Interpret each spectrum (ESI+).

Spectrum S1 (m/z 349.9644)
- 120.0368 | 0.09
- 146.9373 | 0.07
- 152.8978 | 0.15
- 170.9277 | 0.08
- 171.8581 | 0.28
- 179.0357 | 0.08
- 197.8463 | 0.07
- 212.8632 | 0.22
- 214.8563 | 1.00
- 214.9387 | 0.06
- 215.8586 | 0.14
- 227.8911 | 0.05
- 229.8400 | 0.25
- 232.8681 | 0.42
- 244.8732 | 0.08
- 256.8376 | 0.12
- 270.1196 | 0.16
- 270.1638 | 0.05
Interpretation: Likely inorganic or metal-containing ion. (p = 0.65). Elutes at 1.0 min.

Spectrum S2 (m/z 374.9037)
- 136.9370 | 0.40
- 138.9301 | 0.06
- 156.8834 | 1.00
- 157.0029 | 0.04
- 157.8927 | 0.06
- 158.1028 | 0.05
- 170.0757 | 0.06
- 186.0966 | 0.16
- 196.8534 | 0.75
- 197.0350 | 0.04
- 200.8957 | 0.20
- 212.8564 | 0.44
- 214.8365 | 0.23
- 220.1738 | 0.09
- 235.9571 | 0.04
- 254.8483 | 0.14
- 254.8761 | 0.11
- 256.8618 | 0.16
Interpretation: Likely inorganic or metal-containing ion. (p = 0.65). Elutes at 1.8 min.

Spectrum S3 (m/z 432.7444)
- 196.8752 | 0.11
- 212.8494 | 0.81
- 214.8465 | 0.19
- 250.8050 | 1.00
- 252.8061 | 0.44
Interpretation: Likely inorganic or metal-containing ion. (p = 0.80). Elutes at 2.0 min.

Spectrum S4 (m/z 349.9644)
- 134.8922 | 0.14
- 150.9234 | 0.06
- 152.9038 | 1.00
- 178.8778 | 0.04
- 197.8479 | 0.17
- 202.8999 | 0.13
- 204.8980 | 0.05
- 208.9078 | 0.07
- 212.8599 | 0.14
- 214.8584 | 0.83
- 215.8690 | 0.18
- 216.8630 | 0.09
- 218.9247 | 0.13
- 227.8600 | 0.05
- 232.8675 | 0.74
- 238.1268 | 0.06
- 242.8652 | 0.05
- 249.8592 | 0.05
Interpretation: Likely inorganic or metal-containing ion. (p = 0.80). Elutes at 5.3 min.

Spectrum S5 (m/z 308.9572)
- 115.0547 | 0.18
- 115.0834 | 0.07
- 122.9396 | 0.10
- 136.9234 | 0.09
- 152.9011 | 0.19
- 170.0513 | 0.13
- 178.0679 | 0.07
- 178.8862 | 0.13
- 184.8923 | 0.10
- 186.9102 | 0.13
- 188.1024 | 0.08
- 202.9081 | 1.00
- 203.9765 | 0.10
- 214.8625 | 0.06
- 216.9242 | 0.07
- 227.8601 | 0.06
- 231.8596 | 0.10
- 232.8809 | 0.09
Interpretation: Likely inorganic or metal-containing ion. (p = 0.65). Elutes at 5.6 min.

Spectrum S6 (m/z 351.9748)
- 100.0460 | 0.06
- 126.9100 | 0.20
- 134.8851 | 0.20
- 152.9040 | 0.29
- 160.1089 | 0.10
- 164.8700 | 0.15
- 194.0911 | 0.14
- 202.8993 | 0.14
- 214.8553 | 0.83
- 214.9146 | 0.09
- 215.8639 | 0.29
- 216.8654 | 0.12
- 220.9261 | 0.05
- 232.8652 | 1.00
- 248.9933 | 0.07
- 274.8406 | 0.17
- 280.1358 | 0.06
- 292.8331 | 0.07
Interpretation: Likely inorganic or metal-containing ion. (p = 0.65). Elutes at 12.5 min.

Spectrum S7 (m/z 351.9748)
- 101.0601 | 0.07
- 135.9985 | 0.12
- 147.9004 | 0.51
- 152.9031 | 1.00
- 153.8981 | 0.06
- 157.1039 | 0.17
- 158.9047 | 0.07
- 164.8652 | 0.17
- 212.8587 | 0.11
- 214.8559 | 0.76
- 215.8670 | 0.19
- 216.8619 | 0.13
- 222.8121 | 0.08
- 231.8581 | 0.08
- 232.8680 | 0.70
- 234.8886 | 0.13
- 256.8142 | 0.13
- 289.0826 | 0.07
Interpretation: Likely inorganic or metal-containing ion. (p = 0.65). Elutes at 14.0 min.

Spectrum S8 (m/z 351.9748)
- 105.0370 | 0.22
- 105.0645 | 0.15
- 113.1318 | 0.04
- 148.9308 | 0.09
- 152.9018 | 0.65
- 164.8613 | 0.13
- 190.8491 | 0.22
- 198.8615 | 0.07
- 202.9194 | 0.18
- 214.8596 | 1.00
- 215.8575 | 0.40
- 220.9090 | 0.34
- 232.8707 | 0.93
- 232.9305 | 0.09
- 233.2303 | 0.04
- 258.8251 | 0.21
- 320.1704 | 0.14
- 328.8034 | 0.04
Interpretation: Likely inorganic or metal-containing ion. (p = 0.80). Elutes at 14.8 min.

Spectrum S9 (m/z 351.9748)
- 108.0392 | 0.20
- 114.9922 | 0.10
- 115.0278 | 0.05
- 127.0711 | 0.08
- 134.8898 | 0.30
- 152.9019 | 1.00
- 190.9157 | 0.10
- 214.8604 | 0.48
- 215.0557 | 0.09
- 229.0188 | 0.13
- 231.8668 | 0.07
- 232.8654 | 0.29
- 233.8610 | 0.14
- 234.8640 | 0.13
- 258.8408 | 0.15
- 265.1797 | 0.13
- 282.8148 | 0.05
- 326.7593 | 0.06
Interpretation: Likely inorganic or metal-containing ion. (p = 0.65). Elutes at 15.2 min.

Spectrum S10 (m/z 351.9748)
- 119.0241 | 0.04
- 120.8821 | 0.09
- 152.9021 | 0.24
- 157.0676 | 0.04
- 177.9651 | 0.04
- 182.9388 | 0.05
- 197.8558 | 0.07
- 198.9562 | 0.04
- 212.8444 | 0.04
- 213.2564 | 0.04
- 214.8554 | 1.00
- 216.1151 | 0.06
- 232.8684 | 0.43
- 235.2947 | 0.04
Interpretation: Likely inorganic or metal-containing ion. (p = 0.80). Elutes at 16.0 min.

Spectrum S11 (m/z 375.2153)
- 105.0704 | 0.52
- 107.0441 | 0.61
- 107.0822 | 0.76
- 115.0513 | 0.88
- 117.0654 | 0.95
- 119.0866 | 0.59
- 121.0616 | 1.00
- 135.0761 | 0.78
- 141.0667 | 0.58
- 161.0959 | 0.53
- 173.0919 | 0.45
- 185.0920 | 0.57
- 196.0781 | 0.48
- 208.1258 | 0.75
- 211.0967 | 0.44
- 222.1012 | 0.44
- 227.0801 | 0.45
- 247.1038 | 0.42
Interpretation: Main product ions: 211.0967 C11H15O4+, 161.0959 C11H13O+, 105.0704 C8H9+. Ion formula C22H31O5+; adduct and structure open. Much of the strong signal is not assigned to this ion. Elutes at 21.0 min.

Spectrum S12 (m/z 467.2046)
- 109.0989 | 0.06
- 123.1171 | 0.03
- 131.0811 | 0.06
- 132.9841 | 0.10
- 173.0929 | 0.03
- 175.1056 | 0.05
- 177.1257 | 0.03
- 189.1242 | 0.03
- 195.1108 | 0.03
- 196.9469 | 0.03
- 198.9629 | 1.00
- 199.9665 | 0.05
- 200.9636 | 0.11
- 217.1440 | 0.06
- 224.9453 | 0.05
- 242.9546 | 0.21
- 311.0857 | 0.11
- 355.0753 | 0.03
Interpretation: Ion formula probably C25H32NaO7+. This ion alone may not settle the call. Much of the strong signal is not assigned to this ion. Elutes at 34.7 min.

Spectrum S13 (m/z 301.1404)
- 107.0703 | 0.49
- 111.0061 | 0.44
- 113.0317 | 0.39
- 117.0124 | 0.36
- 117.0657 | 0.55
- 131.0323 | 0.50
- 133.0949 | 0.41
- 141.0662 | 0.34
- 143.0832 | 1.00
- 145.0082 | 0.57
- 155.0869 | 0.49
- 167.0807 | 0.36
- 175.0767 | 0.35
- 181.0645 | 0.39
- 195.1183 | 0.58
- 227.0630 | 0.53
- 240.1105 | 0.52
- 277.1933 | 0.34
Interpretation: Ion formula probably C16H22NaO4+. Elutes at 35.7 min.

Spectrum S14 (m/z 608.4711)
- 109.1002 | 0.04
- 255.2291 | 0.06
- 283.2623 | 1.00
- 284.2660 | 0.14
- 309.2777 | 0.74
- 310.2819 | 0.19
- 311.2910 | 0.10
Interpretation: Ion C32H66NO9+, likely [M+NH4]+ of C32H62O9; structure open. Elutes at 37.4 min.

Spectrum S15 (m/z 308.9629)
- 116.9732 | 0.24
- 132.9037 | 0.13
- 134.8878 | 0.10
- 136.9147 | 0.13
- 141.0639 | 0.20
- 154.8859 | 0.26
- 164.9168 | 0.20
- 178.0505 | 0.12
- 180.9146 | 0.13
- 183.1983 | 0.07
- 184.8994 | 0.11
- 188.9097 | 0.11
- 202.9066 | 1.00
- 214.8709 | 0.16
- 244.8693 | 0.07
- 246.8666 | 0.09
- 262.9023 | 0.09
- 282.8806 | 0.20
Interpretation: Likely inorganic or metal-containing ion. (p = 0.65). Elutes at 39.1 min.

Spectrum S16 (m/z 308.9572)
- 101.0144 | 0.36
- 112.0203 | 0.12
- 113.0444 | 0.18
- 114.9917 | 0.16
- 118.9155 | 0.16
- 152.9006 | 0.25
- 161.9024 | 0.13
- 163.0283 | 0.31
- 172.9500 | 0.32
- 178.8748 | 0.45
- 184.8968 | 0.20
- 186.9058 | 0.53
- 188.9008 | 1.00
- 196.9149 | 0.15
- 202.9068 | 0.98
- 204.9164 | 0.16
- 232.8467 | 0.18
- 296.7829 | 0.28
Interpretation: Likely inorganic or metal-containing ion. (p = 0.65). Elutes at 40.0 min.

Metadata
Organism: Homo sapiens
MS platform: 6530 QTOF
Run details: time: 0 h
Title: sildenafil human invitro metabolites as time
Tags: sildenafil, metabolism
